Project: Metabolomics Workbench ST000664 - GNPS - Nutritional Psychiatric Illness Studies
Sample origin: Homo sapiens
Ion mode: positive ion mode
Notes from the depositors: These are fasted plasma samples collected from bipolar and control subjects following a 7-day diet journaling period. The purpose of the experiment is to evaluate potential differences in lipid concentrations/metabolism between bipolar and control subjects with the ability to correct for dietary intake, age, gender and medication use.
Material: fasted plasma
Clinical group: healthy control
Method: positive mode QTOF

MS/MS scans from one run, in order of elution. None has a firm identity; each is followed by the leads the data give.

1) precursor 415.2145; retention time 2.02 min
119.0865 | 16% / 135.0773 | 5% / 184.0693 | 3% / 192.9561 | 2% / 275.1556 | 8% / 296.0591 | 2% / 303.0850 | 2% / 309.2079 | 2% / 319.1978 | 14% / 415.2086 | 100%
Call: Fragments with one fitting formula: 119.0865 C9H11+. No formula scored well. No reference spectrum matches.

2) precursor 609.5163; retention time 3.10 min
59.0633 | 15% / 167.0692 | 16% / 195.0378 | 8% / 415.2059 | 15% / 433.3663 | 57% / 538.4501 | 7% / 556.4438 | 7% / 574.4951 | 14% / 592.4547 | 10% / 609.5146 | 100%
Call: Ranked ion formulas (unconfirmed): C36H69N2O5+ (38% of fragment height). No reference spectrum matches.

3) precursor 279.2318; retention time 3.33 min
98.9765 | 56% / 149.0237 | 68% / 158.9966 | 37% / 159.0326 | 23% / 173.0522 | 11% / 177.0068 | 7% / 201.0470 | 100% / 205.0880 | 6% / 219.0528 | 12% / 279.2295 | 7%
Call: Tentative composition C18H31O2+. This spectrum alone may not be enough to confirm it. Much of the strong signal is not assigned to this ion.
